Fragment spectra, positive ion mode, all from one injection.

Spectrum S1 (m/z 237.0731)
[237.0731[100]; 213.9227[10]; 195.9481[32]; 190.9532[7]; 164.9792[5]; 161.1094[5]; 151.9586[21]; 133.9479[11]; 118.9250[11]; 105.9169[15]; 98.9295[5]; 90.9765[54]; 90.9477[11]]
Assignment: The ion is C10H14NaO5+. This ion alone may not settle the call. Much of the strong signal is not assigned to this ion. RT 1.5 min.

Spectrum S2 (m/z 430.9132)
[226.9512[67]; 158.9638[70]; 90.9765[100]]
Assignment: Reads as salt cluster ion (C6H6O12Na7+). Estimated probability 0.84. RT 1.9 min.

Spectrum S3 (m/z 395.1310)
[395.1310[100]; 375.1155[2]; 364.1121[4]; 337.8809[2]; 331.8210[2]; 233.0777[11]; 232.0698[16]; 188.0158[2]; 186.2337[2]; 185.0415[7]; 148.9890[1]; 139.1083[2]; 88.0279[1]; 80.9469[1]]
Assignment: Likely Syringin, COc1cc(C=CCO)cc(OC)c1OC1OC(CO)C(O)C(O)C1O or a close isomer (C17H24O9, [M+Na]+). Estimated probability 0.88. RT 2.1 min.
Assigned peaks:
- m/z 139.1083 C7H16NaO+
- m/z 185.0415 C6H10NaO5+
- m/z 232.0698 C11H13NaO4+•
- m/z 233.0777 C11H14NaO4+
- m/z 364.1121 C16H21NaO8+•
- m/z 395.1310 C17H24NaO9+ precursor
Candidates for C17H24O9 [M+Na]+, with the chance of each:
- Syringin, COc1cc(C=CCO)cc(OC)c1OC1OC(CO)C(O)C(O)C1O 0.88
- other 0.12

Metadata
Acquired on: Q Exactive
Study design: A natural product standard mixture of about 300 compounds was analysed by LC-MS/MS with post-column infusion of sodium acetate, ammonium acetate or water as control. The design tests whether adduct ion abundances respond to the infused salt, validating ion identity molecular networking.
Treatment: post-column sodium acetate
Material: NIH natural product standard mixture
Project: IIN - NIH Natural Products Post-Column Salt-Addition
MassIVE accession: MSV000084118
